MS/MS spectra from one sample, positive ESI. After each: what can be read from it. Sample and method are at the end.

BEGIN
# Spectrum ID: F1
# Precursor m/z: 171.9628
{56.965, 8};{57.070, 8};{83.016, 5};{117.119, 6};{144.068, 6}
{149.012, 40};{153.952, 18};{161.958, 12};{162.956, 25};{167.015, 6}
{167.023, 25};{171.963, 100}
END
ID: Mass differences fit H2O to 153.952. Retention time: 6.2 min.

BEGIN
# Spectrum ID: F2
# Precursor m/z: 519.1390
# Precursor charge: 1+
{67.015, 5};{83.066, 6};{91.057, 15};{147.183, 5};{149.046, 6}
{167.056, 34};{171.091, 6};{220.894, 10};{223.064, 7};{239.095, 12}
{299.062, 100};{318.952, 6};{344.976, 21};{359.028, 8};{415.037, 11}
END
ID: Reads as siloxane background ion. (p = 0.95). Retention time: 7.6 min.

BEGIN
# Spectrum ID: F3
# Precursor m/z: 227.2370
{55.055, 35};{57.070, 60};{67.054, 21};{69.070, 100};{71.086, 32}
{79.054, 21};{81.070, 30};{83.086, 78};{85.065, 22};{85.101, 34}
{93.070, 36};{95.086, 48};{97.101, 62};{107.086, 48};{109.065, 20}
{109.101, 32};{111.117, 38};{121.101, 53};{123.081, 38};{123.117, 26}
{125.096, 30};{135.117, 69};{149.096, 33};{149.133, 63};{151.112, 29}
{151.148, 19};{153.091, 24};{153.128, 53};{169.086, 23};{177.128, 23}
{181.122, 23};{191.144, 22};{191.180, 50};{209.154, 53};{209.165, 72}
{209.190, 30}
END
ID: C15H31O+; most likely C15H30O as [M+H]+. No structure assigned. Retention time: 7.6 min.

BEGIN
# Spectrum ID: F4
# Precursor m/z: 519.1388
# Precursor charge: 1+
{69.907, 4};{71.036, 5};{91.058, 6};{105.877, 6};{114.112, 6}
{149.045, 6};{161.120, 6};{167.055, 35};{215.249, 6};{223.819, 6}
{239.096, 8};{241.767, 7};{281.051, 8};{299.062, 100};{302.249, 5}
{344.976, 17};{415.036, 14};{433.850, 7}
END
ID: Reads as siloxane background ion. (p = 0.95). Retention time: 7.2 min.

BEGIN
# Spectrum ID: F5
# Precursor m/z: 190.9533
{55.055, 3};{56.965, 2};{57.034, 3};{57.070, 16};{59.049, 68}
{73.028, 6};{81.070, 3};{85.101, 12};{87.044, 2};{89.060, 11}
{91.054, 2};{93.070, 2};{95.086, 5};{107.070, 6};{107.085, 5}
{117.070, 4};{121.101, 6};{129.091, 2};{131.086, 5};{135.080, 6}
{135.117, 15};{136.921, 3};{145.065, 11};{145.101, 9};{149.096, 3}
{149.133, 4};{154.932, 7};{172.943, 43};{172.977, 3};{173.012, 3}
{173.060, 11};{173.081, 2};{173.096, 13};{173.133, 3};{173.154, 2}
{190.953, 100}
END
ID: Mass differences fit H2O to 172.943, 2 H2O to 154.932. Retention time: 6.8 min.

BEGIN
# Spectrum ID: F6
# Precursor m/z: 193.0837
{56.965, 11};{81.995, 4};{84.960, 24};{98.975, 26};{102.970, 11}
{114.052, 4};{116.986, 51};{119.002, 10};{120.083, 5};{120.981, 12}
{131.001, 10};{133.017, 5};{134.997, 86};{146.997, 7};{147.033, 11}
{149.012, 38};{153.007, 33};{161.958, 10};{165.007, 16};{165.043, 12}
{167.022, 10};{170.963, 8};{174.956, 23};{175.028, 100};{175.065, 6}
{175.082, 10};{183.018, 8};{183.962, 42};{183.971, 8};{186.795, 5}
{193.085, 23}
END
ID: Ion formula probably C9H14NaO3+. This ion alone may not settle the call. Some main peaks are unassigned, so the spectrum may be mixed. Retention time: 6.2 min.

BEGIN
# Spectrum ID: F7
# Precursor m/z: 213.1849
{55.055, 28} (C4H7+);{57.070, 44} (C4H9+);{69.070, 80} (C5H9+);{71.086, 25} (C5H11+);{81.070, 22} (C6H9+)
{83.086, 80} (C6H11+);{85.065, 18} (C5H9O+);{85.101, 21} (C6H13+);{93.070, 20} (C7H9+);{95.086, 36} (C7H11+)
{97.065, 20} (C6H9O+);{97.101, 58} (C7H13+);{107.086, 43} (C8H11+);{109.101, 29} (C8H13+);{111.080, 30} (C7H11O+)
{111.117, 28} (C8H15+);{115.076, 16} (C6H11O2+ (loss of C7H14));{121.101, 38};{125.096, 23} (C8H13O+ (loss of C5H12O));{135.117, 31} (C10H15+ (loss of C3H10O2))
{137.096, 20};{137.133, 17} (C10H17+ (loss of C3H8O2));{139.076, 50};{139.112, 26} (C9H15O+ (loss of C4H10O));{149.096, 15}
{149.132, 20} (C11H17+ (loss of C2H8O2));{153.091, 29};{153.127, 20} (C10H17O+ (loss of C3H8O));{167.143, 19} (C11H19O+ (loss of C2H6O));{177.128, 17}
{177.164, 46} (C13H21+ (loss of 2 H2O));{194.924, 17};{195.102, 15};{195.138, 100};{195.175, 35} (C13H23O+ (loss of H2O))
{213.185, 53} (C13H25O2+ (precursor))
END
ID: C13H25O2+; most likely C13H24O2 as [M+H]+. No structure assigned. (p = 0.83). Retention time: 7.4 min.

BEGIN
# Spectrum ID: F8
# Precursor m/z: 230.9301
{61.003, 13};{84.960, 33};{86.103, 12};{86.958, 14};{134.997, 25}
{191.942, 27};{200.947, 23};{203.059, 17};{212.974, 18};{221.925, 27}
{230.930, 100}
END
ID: Reads as inorganic or metal-containing ion. (p = 0.65). Retention time: 6.2 min.

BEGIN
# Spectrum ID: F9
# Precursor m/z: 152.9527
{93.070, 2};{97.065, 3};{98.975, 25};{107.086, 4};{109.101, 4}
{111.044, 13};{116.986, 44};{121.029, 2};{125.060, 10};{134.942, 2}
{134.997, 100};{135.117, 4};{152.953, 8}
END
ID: Unknown. Retention time: 6.3 min.

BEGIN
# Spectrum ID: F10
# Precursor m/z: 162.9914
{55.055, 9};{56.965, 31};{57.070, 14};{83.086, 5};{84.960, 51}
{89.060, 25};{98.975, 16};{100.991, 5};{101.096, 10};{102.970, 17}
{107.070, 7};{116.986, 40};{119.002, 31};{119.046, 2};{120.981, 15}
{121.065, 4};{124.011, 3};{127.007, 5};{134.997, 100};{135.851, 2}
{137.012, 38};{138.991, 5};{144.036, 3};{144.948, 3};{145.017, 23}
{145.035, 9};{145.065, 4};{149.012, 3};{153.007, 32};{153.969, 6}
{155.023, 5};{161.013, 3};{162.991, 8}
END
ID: Mass differences fit CO to 134.997, CO2 to 119.002, CH2O2 to 116.986, C2H4O2 to 102.970. Retention time: 6.2 min.

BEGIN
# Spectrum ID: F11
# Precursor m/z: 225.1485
{57.070, 45} (C4H9+);{71.086, 20} (C5H11+);{81.070, 48} (C6H9+);{83.086, 19} (C6H11+);{91.054, 17} (C7H7+)
{95.086, 58} (C7H11+);{97.101, 27} (C7H13+);{105.034, 38} (C7H5O+);{105.070, 44} (C8H9+);{107.086, 17} (C8H11+)
{109.065, 27} (C7H9O+);{109.101, 50} (C8H13+);{111.080, 21} (C7H11O+);{119.049, 75} (C8H7O+);{121.065, 34} (C8H9O+)
{121.101, 19} (C9H13+);{123.117, 51} (C9H15+);{127.075, 40} (C7H11O2+ (loss of C6H10O));{127.112, 25} (C8H15O+ (loss of C5H6O2));{133.065, 34}
{133.101, 16} (C10H13+ (loss of C3H8O3));{137.133, 17} (C10H17+ (loss of C3H4O3));{147.117, 20} (C11H15+ (loss of C2H6O3));{149.096, 67} (C10H13O+ (loss of C3H8O2));{155.070, 82} (C8H11O3+ (loss of C5H10))
{155.107, 21} (C9H15O2+ (loss of C4H6O));{165.091, 25} (C10H13O2+ (loss of C3H8O));{165.127, 26} (C11H17O+ (loss of C2H4O2));{169.086, 34} (C9H13O3+ (loss of C4H8));{169.122, 32} (C10H17O2+ (loss of C3H4O))
{179.143, 23} (C12H19O+ (loss of CH2O2));{189.164, 33};{207.138, 30} (C13H19O2+ (loss of H2O));{207.174, 53};{215.234, 100}
{225.148, 53} (C13H21O3+ (precursor))
END
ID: C13H21O3+; most likely C13H20O3 as [M+H]+. No structure assigned. (p = 0.93). Retention time: 7.2 min.

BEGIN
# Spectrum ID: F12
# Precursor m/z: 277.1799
{103.965, 3};{157.050, 9};{179.106, 5} (C11H15O2+ (loss of C6H10O));{220.262, 8};{221.118, 4} (C13H17O3+ (loss of C4H8))
{235.169, 66} (C15H23O2+ (loss of C2H2O));{237.102, 5};{259.115, 5};{277.180, 100} (C17H25O3+ (precursor))
END
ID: C17H25O3+; most likely C17H24O3 as [M+H]+. No structure assigned. (p = 0.71). Retention time: 7.1 min.
Possible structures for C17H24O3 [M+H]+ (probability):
  (3,6-ditert-butyl-2-formylphenyl) acetate, CC(=O)Oc1c(C(C)(C)C)ccc(C(C)(C)C)c1C=O: 9%
  (2,6-ditert-butyl-4-formylphenyl) acetate, CC(=O)Oc1c(C(C)(C)C)cc(C=O)cc1C(C)(C)C: 4%
  CC(=O)OC=C1C=C(C(C)(C)C)C(=O)C(C(C)(C)C)=C1: 3%
  something else: 84%

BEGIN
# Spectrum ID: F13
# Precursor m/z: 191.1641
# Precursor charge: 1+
{56.965, 5};{57.070, 26} (C4H9+);{59.049, 100} (C3H7O+);{69.070, 6} (C5H9+);{73.028, 10} (C3H5O2+)
{85.101, 19} (C6H13+);{89.060, 25} (C4H9O2+);{91.054, 5};{93.070, 5} (C7H9+ (loss of C3H14O3));{95.086, 7} (C7H11+ (loss of C3H12O3))
{99.081, 5} (C6H11O+ (loss of C4H12O2));{107.070, 14} (C4H11O3+ (loss of C6H12));{107.086, 9} (C8H11+ (loss of C2H12O3));{109.101, 5} (C8H13+ (loss of C2H10O3));{115.112, 7} (C7H15O+ (loss of C3H8O2))
{117.070, 6};{121.101, 11} (C9H13+ (loss of CH10O3));{131.086, 9};{135.081, 12};{135.117, 25}
{145.065, 19};{145.101, 19};{149.012, 6};{149.096, 5};{149.133, 6}
{149.961, 7};{154.932, 6};{163.028, 18};{167.023, 4};{172.943, 36}
{172.977, 5};{173.012, 8};{173.060, 21};{173.096, 31};{173.133, 4}
{181.038, 7}
END
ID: Ion formula probably C10H23O3+. (p = 0.61). Retention time: 7.1 min.

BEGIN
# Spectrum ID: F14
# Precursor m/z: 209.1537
{57.070, 8} (C4H9+);{59.049, 5} (C3H7O+);{81.070, 8} (C6H9+);{83.086, 7} (C6H11+);{85.065, 6} (C5H9O+)
{85.101, 5} (C6H13+);{89.060, 9};{93.070, 8} (C7H9+);{95.086, 18} (C7H11+);{107.086, 14} (C8H11+)
{109.101, 14} (C8H13+);{119.001, 6};{121.101, 17} (C9H13+ (loss of C4H8O2));{123.081, 6} (C8H11O+ (loss of C5H10O));{123.117, 5} (C9H15+ (loss of C4H6O2))
{125.096, 10} (C8H13O+ (loss of C5H8O));{133.101, 6} (C10H13+ (loss of C3H8O2));{135.080, 10} (C9H11O+ (loss of C4H10O));{135.117, 19} (C10H15+ (loss of C3H6O2));{139.039, 8}
{149.096, 8} (C10H13O+ (loss of C3H8O));{149.133, 15} (C11H17+ (loss of C2H4O2));{151.097, 6};{151.112, 7} (C10H15O+ (loss of C3H6O));{153.091, 16} (C9H13O2+ (loss of C4H8))
{153.128, 11} (C10H17O+ (loss of C3H4O));{163.028, 8};{163.149, 9} (C12H19+ (loss of CH2O2));{165.050, 5};{173.133, 10} (C13H17+ (loss of 2 H2O))
{191.023, 8};{191.059, 15};{191.107, 9};{191.143, 10} (C13H19O+ (loss of H2O));{191.180, 20}
{209.154, 100} (C13H21O2+ (precursor))
END
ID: The ion is C13H21O2+. (p = 1.00). Retention time: 7.6 min.

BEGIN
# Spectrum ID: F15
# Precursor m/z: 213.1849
{55.055, 30} (C4H7+);{57.070, 41} (C4H9+);{69.070, 100} (C5H9+);{71.049, 13} (C4H7O+);{71.086, 23} (C5H11+)
{81.070, 23} (C6H9+);{83.086, 65} (C6H11+);{85.101, 19} (C6H13+);{93.070, 19} (C7H9+);{95.086, 27} (C7H11+)
{97.065, 11} (C6H9O+);{97.101, 80} (C7H13+);{107.086, 32} (C8H11+);{109.101, 23} (C8H13+);{111.081, 34} (C7H11O+)
{111.117, 37} (C8H15+);{121.101, 31};{125.096, 19} (C8H13O+ (loss of C5H12O));{127.076, 12} (C7H11O2+ (loss of C6H14));{129.070, 13}
{133.017, 13};{135.117, 29} (C10H15+ (loss of C3H10O2));{137.133, 22} (C10H17+ (loss of C3H8O2));{139.075, 43};{139.112, 17} (C9H15O+ (loss of C4H10O))
{149.133, 20} (C11H17+ (loss of C2H8O2));{153.091, 19};{153.127, 12} (C10H17O+ (loss of C3H8O));{167.143, 21} (C11H19O+ (loss of C2H6O));{177.128, 14}
{177.164, 46} (C13H21+ (loss of 2 H2O));{190.005, 15};{195.102, 15};{195.138, 79};{195.175, 28} (C13H23O+ (loss of H2O))
{213.185, 46} (C13H25O2+ (precursor))
END
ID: C13H25O2+; most likely C13H24O2 as [M+H]+. No structure assigned. (p = 0.83). Retention time: 7.7 min.

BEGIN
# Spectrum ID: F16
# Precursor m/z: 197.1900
{57.070, 66} (C4H9+);{67.054, 14} (C5H7+);{69.070, 12} (C5H9+);{81.070, 43} (C6H9+);{83.086, 22} (C6H11+)
{85.065, 13} (C5H9O+);{93.070, 14} (C7H9+);{95.086, 99} (C7H11+);{97.101, 20} (C7H13+);{99.003, 27}
{99.081, 23} (C6H11O+ (loss of C7H14));{105.033, 33};{107.085, 15} (C8H11+ (loss of C5H14O));{109.065, 14};{109.101, 82} (C8H13+ (loss of C5H12O))
{119.086, 17};{121.101, 29};{123.080, 48};{123.117, 40} (C9H15+ (loss of C4H10O));{127.076, 14}
{133.101, 22};{135.117, 14} (C10H15+ (loss of C3H10O));{137.060, 13};{137.096, 32};{137.133, 54} (C10H17+ (loss of C3H8O))
{139.035, 18};{139.075, 26};{141.091, 100};{151.075, 15};{151.112, 28}
{151.148, 43} (C11H19+ (loss of C2H6O));{161.133, 48};{179.107, 37};{179.143, 55};{179.179, 12} (C13H23+ (loss of H2O))
{197.190, 12} (C13H25O+ (precursor))
END
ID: C13H25O+; most likely C13H24O as [M+H]+. No structure assigned. (p = 0.91). Retention time: 7.3 min.

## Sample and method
Acquired on: Q Exactive HF
Run type: blank
Method: positive mode LC-MS/MS, Q Exactive HF
Study: DOM Interlab-LCMS 2021 - Lab24
Keywords: InterLab Study, DOM
MassIVE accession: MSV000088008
